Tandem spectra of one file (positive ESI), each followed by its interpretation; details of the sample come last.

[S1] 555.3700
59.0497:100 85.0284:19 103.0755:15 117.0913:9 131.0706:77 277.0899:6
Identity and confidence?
Low-mass fragments fit 131.0706 C6H11O3+, 117.0913 C6H13O2+, 103.0755 C5H11O2+, 85.0284 C4H5O2+, 59.0497 C3H7O+. Retention 4.9 min.

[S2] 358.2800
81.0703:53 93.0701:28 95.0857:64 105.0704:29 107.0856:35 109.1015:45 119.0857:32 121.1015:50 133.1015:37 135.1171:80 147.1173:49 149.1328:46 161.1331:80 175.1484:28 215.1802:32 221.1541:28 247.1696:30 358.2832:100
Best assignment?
Low-mass fragments fit 147.1173 C11H15+, 135.1171 C10H15+, 121.1015 C9H13+, 95.0857 C7H11+, 81.0703 C6H9+. Retention 5.0 min.

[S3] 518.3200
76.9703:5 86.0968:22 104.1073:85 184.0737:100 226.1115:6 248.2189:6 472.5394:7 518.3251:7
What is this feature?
Low-mass fragments fit 104.1073 C5H14NO+, 86.0968 C5H12N+. Often a marker: 104.1073 (choline); isomers are possible. Retention 5.0 min.

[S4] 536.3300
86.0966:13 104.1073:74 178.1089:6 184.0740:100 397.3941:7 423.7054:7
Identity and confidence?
Low-mass fragments fit 104.1073 C5H14NO+, 86.0966 C5H12N+. Often a marker: 104.1073 (choline); isomers are possible. Retention 5.0 min.

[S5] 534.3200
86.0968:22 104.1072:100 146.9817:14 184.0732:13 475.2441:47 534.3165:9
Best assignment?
Assigned ions: 475.2441 C21H41NaO8P+, 146.9817 C2H5NaO4P+, 104.1072 C5H14NO+, 86.0968 C5H12N+. Tentatively the lipid LPC 16:0;O (C24H50NO8P, [M+Na]+). Retention 5.1 min.

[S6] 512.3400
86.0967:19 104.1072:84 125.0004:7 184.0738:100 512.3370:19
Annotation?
Low-mass fragments fit 104.1072 C5H14NO+, 86.0967 C5H12N+. Often a marker: 104.1072 (choline); isomers are possible. Retention 5.1 min.

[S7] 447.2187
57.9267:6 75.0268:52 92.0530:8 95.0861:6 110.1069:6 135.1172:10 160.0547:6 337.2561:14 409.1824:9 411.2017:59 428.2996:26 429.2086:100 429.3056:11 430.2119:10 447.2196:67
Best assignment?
Neutral losses: H2O to 429.2086. Low-mass fragments fit 135.1172 C10H15+, 95.0861 C7H11+. Retention 5.1 min.

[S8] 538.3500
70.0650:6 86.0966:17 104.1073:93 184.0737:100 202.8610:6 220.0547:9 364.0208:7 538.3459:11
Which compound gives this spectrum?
Fragments: 184.0737 C5H15NO4P+, 104.1073 C5H14NO+, 86.0966 C5H12N+, 70.0650 C4H8N+. Likely the lipid LPC 18:1;O (C26H52NO8P, [M+H]+). Retention 5.1 min.

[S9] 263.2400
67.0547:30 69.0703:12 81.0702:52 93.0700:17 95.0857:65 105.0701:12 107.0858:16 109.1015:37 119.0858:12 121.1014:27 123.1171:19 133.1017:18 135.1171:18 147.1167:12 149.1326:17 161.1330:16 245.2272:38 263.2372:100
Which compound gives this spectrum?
Fragment formulas: 95.0857 C7H11+, 81.0702 C6H9+. Best ion formula, uncertain: C18H31O+. Retention 5.1 min.

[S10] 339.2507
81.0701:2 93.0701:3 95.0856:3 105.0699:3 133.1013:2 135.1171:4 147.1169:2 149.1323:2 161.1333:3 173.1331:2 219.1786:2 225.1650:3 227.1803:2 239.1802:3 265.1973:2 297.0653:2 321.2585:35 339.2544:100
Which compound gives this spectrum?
Low-mass fragments fit 135.1171 C10H15+, 133.1013 C10H13+, 105.0699 C8H9+, 95.0856 C7H11+, 93.0701 C7H9+. Retention 5.1 min.

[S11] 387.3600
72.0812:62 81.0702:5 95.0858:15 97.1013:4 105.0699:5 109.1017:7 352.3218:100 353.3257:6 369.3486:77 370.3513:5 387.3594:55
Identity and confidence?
Peaks explained: 369.3486 C22H45N2O2+, 352.3218 C22H42NO2+, 72.0812 C4H10N+. Best ion formula, uncertain: C22H47N2O3+. Retention 5.2 min.

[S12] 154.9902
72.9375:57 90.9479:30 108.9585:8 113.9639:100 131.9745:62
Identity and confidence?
Likely inorganic or metal-containing ion. Retention 5.2 min.

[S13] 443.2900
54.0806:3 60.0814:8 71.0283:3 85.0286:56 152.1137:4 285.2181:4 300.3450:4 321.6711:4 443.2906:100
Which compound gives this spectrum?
Fragments: 285.2181 C15H29N2O3+, 85.0286 C4H5O2+, 60.0814 C3H10N+. Best ion formula, uncertain: C26H39N2O4+. Retention 5.2 min.

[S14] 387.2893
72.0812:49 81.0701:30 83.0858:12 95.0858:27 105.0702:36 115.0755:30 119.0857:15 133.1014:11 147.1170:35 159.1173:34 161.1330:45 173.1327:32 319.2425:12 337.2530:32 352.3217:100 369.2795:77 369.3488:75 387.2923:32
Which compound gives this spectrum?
Neutral losses: H2O to 369.2795. Fragments: 369.2795 C25H37O2+, 161.1330 C12H17+, 105.0702 C8H9+. The ion is C25H39O3+. Retention 5.2 min.

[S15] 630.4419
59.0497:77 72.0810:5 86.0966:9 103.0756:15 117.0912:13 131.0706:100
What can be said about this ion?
Best ion formula, uncertain: C30H64NO12+. Retention 5.2 min.
Chance of each structure for C30H60O12 [M+NH4]+: CC(O)COC(C)COC(C)COC(C)COC(C)COC(C)COC(C)COC(C)COC(C)COC(C)C(=O)O (in silico) (0.07); CC(O)COC(C)COC(C)COC(C)COC(C)COC(C)COC(C)COC(C)COC(C)COCCC(=O)O (0.04); none of these (0.89)

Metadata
Species: Mus musculus
MS platform: Q Exactive
Study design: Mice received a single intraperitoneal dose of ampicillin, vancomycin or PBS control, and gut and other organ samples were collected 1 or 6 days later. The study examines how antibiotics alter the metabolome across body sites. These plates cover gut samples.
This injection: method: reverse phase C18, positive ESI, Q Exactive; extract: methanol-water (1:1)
Title: ABX 3D Mouse Plates 1-16
Keywords: 3DMouse
Accession: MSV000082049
